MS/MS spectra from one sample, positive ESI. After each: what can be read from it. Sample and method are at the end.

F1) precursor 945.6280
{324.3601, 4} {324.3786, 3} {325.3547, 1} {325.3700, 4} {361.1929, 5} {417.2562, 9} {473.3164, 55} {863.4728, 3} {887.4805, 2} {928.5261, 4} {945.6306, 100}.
Ion formula probably C58H91O6P2+. RT 4.7 min.

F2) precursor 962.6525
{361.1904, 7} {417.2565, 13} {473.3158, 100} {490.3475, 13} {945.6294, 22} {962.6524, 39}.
Ion formula probably C58H94NO6P2+. Another ion of the same compound would help confirm this. RT 4.7 min.
Annotated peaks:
  361.1904: C14H35O6P2+
  945.6294: C58H91O6P2+ (NH3 lost)
  962.6524: precursor

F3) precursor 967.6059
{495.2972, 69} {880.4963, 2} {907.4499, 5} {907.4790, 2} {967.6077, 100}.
Ion formula probably C58H90NaO6P2+. Another ion of the same compound would help confirm this. RT 4.7 min.

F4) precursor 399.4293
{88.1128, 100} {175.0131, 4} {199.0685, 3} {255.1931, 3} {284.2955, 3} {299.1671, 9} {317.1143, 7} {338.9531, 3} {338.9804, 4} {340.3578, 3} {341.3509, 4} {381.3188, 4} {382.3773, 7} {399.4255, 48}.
Small ions: 88.1128 C5H14N+. Candidate ion formulas, none certain: C25H55N2O+ (40% of fragment height). RT 4.7 min.

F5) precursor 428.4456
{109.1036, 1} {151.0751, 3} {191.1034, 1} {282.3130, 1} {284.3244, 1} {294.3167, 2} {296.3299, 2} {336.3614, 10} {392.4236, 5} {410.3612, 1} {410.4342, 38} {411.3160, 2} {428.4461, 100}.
Likely formula C27H57NO2 ([M+H]+, ion C27H58NO2+). RT 4.7 min.
Annotated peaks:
  296.3299: C20H42N+
  392.4236: C27H54N+ (2 H2O lost)
  410.4342: C27H56NO+ (H2O lost)
  428.4461: precursor

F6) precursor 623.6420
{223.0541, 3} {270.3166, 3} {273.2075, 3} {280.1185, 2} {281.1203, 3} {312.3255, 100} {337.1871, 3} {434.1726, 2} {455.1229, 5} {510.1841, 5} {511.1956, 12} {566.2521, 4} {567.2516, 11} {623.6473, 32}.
Ion formula probably C40H83N2O2+. RT 4.7 min.
Annotated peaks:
  312.3255: C20H42NO+
  623.6473: precursor

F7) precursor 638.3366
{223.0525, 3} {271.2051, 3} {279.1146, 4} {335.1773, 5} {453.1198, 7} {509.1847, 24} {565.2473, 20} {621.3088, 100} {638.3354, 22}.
Ion formula probably C33H54NO7P2+. RT 4.7 min.
Annotated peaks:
  509.1847: C25H35O7P2+
  565.2473: C29H43O7P2+ (C4H11N lost)
  621.3088: C33H51O7P2+ (NH3 lost)
  638.3354: precursor
Chance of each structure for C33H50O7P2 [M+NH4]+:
  CC(C)(C)c1ccc(OP2OCC3(CO2)COP(=O)(Oc2ccc(C(C)(C)C)cc2C(C)(C)C)OC3)c(C(C)(C)C)c1, p=39%
  something else, p=61%

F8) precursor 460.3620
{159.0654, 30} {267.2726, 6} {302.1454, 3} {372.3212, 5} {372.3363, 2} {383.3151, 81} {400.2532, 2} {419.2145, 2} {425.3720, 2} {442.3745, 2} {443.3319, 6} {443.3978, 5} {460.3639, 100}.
Ion formula probably C25H50NO6+. RT 4.7 min.
Annotated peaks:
  159.0654: C7H11O4+
  383.3151: C23H43O4+ (C2H7NO2 lost)
  460.3639: precursor

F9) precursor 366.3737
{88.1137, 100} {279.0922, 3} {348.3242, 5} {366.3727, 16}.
Ion formula probably C24H48NO+. This scan alone may not settle the call. Some main peaks are unassigned, so the spectrum may be mixed. RT 4.8 min.

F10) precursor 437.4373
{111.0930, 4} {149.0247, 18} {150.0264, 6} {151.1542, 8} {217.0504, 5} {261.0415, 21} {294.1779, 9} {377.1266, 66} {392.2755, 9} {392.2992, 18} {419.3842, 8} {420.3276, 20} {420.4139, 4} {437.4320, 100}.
Unassigned. RT 4.8 min.

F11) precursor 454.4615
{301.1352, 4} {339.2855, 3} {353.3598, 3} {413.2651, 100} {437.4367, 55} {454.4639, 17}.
Ion formula probably C29H60NO2+. Some main peaks are unassigned, so the spectrum may be mixed. RT 4.8 min.

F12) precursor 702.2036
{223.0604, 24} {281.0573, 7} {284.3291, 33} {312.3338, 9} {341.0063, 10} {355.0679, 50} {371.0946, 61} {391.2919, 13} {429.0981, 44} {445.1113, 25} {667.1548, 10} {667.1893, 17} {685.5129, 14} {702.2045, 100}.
Reads as siloxane background ion. This scan alone may not settle the call. RT 4.8 min.

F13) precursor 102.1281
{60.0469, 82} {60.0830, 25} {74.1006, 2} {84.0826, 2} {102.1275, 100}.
Ion formula probably C6H16N+. RT 4.8 min.

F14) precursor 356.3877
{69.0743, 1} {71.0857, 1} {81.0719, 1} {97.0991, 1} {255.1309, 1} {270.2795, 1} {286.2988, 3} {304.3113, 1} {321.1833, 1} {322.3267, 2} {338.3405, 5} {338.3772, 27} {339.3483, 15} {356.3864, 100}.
Ion formula probably C23H50NO+. This scan alone may not settle the call. RT 4.8 min.
Annotated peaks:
  270.2795: C17H36NO+ (C6H14 lost)
  338.3772: C23H48N+ (H2O lost)
  356.3864: precursor
Chance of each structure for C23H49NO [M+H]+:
  18-(pentylamino)octadecan-7-ol, CCCCCCC(O)CCCCCCCCCCCNCCCCC, p=21%
  something else, p=79%

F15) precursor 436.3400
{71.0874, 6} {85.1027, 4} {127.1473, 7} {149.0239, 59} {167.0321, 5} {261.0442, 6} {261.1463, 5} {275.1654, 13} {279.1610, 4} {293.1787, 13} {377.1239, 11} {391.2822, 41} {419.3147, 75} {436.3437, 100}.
Composition C26H46NO4+; not identified further. This scan alone may not settle the call. RT 4.8 min.
Annotated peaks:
  127.1473: C9H19+
  149.0239: C8H5O3+
  279.1610: C16H23O4+
  391.2822: C24H39O4+ (C2H7N lost)
  419.3147: C26H43O4+ (NH3 lost)
  436.3437: precursor
Chance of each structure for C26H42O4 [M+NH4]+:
  Diisononyl phthalate, CC(C)CCCCCCOC(=O)c1ccccc1C(=O)OCCCCCCC(C)C, p=26%
  Dinonyl phthalate, CCCCCCCCCOC(=O)c1ccccc1C(=O)OCCCCCCCCC, p=6%
  Octyl decyl phthalate, CCCCCCCCCCOC(=O)c1ccccc1C(=O)OCCCCCCCC, p=5%
  2-(11-methylheptadecoxycarbonyl)benzoic acid, CCCCCCC(C)CCCCCCCCCCOC(=O)c1ccccc1C(=O)O, p=3%
  something else, p=60%

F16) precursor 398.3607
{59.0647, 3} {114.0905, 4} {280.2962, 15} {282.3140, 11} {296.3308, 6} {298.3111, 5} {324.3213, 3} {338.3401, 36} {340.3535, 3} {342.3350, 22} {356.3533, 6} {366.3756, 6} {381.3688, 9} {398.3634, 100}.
Likely formula C24H47NO3 ([M+H]+, ion C24H48NO3+). RT 4.9 min.
Annotated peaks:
  114.0905: C6H12NO+
  282.3140: C19H40N+
  296.3308: C20H42N+
  298.3111: C19H40NO+
  338.3401: C22H44NO+ (C2H4O2 lost)
  342.3350: C21H44NO2+ (C3H4O lost)
  356.3533: C22H46NO2+ (C2H2O lost)
  398.3634: precursor

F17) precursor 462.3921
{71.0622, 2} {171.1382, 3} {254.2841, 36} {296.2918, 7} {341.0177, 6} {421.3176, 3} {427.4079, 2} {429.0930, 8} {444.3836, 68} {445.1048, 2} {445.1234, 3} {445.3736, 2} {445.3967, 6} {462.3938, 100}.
Ion formula probably C29H52NO3+. Another ion of the same compound would help confirm this. RT 4.9 min.
Annotated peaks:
  171.1382: C10H19O2+
  254.2841: C17H36N+
  444.3836: C29H50NO2+ (H2O lost)
  462.3938: precursor

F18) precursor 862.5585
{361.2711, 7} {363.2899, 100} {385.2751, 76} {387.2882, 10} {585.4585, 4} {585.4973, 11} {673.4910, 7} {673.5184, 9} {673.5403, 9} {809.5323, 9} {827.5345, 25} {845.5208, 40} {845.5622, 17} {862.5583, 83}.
Ion formula probably C48H81NO10P+. RT 4.9 min.
Annotated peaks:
  363.2899: C23H39O3+
  385.2751: C25H37O3+
  387.2882: C25H39O3+
  673.5403: C42H73O6+
  809.5323: C45H78O10P+ (C3H3N lost)
  845.5622: C48H80NO9P+•
  862.5583: precursor

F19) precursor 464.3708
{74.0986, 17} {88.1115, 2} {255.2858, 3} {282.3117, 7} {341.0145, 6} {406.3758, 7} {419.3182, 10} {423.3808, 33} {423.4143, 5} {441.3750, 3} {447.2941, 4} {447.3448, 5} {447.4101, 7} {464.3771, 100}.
Ion formula probably C28H50NO4+. This scan alone may not settle the call. RT 4.9 min.

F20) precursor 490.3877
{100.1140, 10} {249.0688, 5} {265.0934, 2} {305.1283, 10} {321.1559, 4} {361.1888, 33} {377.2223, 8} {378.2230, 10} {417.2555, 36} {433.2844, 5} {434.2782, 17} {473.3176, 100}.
Ion formula probably C30H52NO4+. This scan alone may not settle the call. Some main peaks are unassigned, so the spectrum may be mixed. RT 4.9 min.

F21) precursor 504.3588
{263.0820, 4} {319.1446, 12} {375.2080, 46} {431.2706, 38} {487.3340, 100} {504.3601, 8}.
Ion formula probably C30H51NO3P+. Another ion of the same compound would help confirm this. RT 4.9 min.
Annotated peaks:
  263.0820: C14H16O3P+
  319.1446: C18H24O3P+
  375.2080: C22H32O3P+
  431.2706: C26H40O3P+ (C4H11N lost)
  487.3340: C30H48O3P+ (NH3 lost)
  504.3601: precursor

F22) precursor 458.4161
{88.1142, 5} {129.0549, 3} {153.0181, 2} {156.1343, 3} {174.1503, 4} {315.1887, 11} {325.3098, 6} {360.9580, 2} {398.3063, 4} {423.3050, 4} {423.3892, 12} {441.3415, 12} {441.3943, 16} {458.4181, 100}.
Ion formula probably C27H56NO4+. This scan alone may not settle the call. RT 5.0 min.

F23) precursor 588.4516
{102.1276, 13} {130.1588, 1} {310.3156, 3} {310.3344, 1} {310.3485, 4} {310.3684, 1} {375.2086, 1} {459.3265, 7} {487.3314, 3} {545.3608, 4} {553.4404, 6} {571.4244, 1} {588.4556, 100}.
Small ions: 130.1588 C8H20N+, 102.1276 C6H16N+. Candidate ion formulas, none certain: C38H58N3O2+ (77% of fragment height). RT 5.0 min.

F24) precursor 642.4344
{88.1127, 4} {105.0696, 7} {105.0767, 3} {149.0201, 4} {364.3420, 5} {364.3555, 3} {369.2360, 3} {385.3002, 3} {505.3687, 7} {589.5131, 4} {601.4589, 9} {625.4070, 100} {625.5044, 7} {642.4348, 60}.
Ion formula probably C38H60NO7+. RT 5.0 min.
Annotated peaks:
  105.0696: C8H9+
  505.3687: C34H49O3+
  625.4070: C38H57O7+ (NH3 lost)
  642.4348: precursor
Chance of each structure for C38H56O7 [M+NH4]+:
  CCCCCCCCCCCCCCCC(=O)OCC(O)C1OC(c2ccc(C)cc2)OC2COC(c3ccc(C)cc3)OC21 (in silico), p=10%
  something else, p=90%

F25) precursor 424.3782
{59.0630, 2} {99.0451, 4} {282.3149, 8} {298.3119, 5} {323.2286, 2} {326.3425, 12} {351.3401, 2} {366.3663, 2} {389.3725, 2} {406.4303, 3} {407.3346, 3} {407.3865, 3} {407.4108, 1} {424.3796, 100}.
Ion formula probably C26H50NO3+. This scan alone may not settle the call. RT 5.0 min.
Annotated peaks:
  99.0451: C5H7O2+
  282.3149: C19H40N+
  298.3119: C19H40NO+
  326.3425: C21H44NO+ (C5H6O2 lost)
  424.3796: precursor

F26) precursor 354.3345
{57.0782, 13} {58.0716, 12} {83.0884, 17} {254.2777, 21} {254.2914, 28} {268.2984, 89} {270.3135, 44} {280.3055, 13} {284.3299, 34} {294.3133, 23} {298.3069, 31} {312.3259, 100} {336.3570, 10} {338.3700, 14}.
Precursor loses C2H2O to 312.3259, C2H4O2 to 294.3133. RT 5.1 min.

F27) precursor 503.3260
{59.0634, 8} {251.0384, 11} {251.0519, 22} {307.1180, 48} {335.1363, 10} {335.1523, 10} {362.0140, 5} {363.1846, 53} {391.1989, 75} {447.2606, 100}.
Composition C30H48O4P+; not identified further. This scan alone may not settle the call. RT 5.1 min.

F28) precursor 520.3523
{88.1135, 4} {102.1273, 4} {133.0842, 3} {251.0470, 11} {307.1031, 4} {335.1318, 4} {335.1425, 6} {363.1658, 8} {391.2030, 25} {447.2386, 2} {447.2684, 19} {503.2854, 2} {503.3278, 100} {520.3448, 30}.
Likely formula C30H47O4P ([M+NH4]+, ion C30H51NO4P+). RT 5.1 min.
Annotated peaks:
  251.0470: C12H12O4P+
  335.1425: C18H24O4P+
  391.2030: C22H32O4P+
  447.2684: C26H40O4P+ (C4H11N lost)
  503.3278: C30H48O4P+ (NH3 lost)
Chance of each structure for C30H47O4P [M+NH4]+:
  bis(2,4-ditert-butylphenyl) ethyl phosphate, CCOP(=O)(Oc1ccc(C(C)(C)C)cc1C(C)(C)C)Oc1ccc(C(C)(C)C)cc1C(C)(C)C, p=46%
  bis(4-nonylphenyl) hydrogen phosphate, CCCCCCCCCc1ccc(OP(=O)(O)Oc2ccc(CCCCCCCCC)cc2)cc1, p=4%
  something else, p=50%

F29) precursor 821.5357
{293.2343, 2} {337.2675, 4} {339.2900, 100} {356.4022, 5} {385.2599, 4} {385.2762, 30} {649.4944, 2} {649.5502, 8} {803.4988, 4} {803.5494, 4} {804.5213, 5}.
Ion formula probably C46H78O10P+. RT 5.1 min.
Annotated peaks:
  339.2900: C21H39O3+
  385.2599: C21H37O6+
  385.2762: C25H37O3+

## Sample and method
Species: Mus musculus
Material: dorsal root ganglia
Strain: C57BL/6
Time: 24 weeks of age
Treatment: high-fat diet plus streptozotocin
Dataset: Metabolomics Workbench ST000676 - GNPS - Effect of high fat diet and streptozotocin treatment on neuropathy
